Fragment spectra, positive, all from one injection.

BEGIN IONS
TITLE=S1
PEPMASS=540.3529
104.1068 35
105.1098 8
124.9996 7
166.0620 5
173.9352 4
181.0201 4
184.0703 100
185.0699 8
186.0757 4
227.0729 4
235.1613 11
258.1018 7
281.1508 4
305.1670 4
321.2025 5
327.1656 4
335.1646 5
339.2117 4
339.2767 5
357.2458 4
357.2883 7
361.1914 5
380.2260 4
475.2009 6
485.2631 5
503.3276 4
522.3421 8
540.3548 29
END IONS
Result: Formula candidates: C26H55NO6PS+ (84% of fragment height). Small ions: 104.1068 C5H14NO+. Commonly read as 104.1068 (choline), though other structures fit. Retention 6.1 min.

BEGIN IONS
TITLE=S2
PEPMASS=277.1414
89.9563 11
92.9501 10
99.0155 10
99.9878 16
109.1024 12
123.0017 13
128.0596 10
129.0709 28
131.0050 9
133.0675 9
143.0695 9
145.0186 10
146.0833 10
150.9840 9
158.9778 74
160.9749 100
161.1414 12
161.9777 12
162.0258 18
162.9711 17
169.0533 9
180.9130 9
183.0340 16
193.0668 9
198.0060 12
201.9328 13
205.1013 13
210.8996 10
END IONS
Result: Tentative composition C14H22NaO4+. Another ion of the same compound would help confirm this. Some main peaks are unassigned, so the spectrum may be mixed. Retention 3.6 min.

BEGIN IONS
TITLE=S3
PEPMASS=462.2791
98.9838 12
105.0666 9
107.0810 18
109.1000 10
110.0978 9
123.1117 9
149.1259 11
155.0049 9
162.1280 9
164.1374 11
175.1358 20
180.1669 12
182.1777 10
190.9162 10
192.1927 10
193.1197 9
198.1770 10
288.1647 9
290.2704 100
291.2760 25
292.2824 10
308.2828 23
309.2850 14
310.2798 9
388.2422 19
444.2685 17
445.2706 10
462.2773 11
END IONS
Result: Precursor loses H2O to 444.2685. Small ions: 110.0978 C7H12N+, 107.0810 C3H11N2O2+. Retention 5.9 min.

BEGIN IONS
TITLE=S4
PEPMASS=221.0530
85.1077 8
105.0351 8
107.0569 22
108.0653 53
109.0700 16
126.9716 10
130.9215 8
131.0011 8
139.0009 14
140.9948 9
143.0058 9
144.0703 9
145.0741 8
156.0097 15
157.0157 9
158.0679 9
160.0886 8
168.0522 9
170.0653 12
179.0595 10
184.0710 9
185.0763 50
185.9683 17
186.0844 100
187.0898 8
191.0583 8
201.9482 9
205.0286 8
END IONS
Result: Precursor loses HCl to 185.0763. Small ions: 108.0653 C3H10NO3+. Retention 2.8 min.

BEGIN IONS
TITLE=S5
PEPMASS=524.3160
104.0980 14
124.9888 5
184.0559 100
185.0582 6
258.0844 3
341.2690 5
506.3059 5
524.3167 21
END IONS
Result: Formula candidates: C27H46N3O5S+ (83% of fragment height). Retention 6.8 min.

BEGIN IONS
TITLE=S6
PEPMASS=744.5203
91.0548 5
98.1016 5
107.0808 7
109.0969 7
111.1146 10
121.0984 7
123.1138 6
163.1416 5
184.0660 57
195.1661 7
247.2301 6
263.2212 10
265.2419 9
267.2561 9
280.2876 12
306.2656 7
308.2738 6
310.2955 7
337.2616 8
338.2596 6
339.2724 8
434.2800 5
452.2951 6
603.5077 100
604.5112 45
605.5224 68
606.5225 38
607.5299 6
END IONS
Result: Precursor loses C2H8NO4P to 603.5077. Small ions: 107.0808 C3H11N2O2+, 91.0548 C7H7+. Retention 6.5 min.

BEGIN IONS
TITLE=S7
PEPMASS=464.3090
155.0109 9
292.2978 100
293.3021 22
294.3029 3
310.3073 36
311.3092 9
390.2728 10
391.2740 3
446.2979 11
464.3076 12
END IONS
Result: Tentative composition C23H47NO6P+. A better scan would help confirm this. Retention 6.4 min.

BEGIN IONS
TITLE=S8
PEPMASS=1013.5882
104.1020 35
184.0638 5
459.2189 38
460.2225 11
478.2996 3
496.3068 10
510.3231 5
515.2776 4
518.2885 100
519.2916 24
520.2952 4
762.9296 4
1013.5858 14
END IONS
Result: Tentative composition C52H89N2O13S2+. Another ion of the same compound would help confirm this. Retention 5.9 min.
Peak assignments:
  m/z 184.0638 C5H14NO4S+
  m/z 1013.5858 precursor

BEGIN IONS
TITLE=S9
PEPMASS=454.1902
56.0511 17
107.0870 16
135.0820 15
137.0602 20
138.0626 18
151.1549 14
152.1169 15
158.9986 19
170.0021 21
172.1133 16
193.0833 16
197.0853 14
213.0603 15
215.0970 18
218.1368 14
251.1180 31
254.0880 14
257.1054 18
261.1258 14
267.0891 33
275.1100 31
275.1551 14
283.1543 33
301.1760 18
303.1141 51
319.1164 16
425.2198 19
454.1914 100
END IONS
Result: Small ions: 172.1133 C12H14N+, 107.0870 C8H11+, 56.0511 C3H6N+. Retention 4.7 min.

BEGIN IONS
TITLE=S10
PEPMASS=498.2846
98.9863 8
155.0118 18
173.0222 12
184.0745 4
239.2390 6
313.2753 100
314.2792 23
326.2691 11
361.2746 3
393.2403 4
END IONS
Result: Probably LPS 16:0, C22H44NO9P, as [M+H]+. Retention 5.7 min.
Peak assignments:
  m/z 155.0118 C3H8O5P+
  m/z 173.0222 C3H10O6P+
  m/z 184.0745 C5H15NO4P+
  m/z 239.2390 C16H31O+
  m/z 313.2753 C19H37O3+
  m/z 326.2691 C19H36NO3+
  m/z 393.2403 C19H38O6P+

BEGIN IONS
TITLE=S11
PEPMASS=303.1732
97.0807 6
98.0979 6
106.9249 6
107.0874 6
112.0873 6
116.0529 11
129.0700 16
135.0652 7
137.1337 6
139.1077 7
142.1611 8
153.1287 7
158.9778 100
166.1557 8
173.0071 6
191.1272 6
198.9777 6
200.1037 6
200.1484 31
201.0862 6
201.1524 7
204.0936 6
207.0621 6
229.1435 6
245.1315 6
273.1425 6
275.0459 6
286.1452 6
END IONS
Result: Small ions: 142.1611 C9H20N+, 137.1337 C10H17+, 107.0874 C8H11+, 98.0979 C6H12N+. Retention 3.9 min.

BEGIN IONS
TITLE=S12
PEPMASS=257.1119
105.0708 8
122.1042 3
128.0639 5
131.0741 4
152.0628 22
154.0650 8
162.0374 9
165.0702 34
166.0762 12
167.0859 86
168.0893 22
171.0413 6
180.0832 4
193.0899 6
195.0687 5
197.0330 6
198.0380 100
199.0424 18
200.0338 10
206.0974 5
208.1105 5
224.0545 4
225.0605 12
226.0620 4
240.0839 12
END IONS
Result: Formula candidates: C15H17N2S+ (68% of fragment height). The first would be C15H16N2S as [M+H]+. Under C15H17N2S+: fragments: 240.0839 C15H14NS+, 206.0974 C15H12N+, 198.0380 C12H8NS+, 167.0859 C13H11+, 165.0702 C13H9+, 162.0374 C9H8NS+, 154.0650 C11H8N+, 105.0708 C8H9+. Precursor loses C3H9N to 198.0380. Retention 3.2 min.

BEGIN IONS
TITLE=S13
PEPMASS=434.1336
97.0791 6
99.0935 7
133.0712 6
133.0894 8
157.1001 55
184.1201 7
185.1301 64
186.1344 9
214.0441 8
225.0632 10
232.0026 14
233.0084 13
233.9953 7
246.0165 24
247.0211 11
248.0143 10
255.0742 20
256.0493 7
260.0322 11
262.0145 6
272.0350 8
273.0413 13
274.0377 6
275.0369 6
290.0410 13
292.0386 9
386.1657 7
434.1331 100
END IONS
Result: Small ions: 99.0935 C5H11N2+. Retention 2.9 min.

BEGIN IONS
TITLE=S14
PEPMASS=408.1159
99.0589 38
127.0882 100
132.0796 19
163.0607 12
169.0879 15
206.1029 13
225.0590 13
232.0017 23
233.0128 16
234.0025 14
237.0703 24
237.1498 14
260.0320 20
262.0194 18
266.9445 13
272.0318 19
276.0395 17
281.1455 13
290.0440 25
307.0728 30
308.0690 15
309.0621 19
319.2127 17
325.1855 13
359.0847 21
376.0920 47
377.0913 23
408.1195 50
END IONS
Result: Precursor loses CH4O to 376.0920. Small ions: 127.0882 C6H11N2O+. Retention 2.9 min.

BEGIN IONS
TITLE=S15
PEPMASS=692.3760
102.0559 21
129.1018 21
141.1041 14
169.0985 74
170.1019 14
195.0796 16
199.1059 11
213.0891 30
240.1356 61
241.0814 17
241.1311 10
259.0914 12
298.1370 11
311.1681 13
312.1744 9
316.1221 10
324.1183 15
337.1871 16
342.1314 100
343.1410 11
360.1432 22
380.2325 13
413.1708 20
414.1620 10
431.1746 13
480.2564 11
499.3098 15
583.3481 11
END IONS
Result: Small ions: 141.1041 C7H13N2O+, 102.0559 C4H8NO2+. Retention 2.3 min.

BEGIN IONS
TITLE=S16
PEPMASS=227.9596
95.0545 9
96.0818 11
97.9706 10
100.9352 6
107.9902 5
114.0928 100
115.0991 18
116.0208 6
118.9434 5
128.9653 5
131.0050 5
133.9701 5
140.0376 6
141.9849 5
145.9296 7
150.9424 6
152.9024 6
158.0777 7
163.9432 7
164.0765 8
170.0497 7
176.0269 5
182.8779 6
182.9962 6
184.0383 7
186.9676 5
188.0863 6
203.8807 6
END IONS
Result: Unassigned. Retention 1.8 min.

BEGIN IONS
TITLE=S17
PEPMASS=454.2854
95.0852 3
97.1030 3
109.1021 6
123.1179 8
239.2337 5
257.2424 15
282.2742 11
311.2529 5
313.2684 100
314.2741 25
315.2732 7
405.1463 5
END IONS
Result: Precursor loses C2H8NO4P to 313.2684. Small ions: 123.1179 C9H15+, 109.1021 C8H13+. Retention 5.7 min.

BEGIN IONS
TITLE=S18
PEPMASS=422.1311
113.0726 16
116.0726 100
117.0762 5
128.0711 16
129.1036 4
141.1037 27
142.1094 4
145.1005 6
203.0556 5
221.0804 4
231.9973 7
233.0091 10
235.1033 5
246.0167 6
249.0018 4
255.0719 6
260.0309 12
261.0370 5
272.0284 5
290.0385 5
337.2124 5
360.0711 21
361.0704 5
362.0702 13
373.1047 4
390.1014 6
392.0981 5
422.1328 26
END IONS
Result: Formula candidates: C17H20N5O8+ (91% of fragment height). Small ions: 116.0726 C5H10NO2+, 113.0726 C5H9N2O+. Retention 2.9 min.

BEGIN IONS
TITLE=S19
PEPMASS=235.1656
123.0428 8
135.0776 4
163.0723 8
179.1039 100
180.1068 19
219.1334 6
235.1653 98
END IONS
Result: Formula candidates: C10H23N2O4+ (57% of fragment height). Precursor loses C4H8 to 179.1039. Retention 6.1 min.

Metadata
Organism: Homo sapiens
MS platform: maXis
Preparation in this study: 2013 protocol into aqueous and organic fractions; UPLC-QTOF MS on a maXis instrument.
Method: organic extract, maXis
Material: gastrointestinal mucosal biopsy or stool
Project: Human dataset
Tags: Human, Gastrointestinal tract
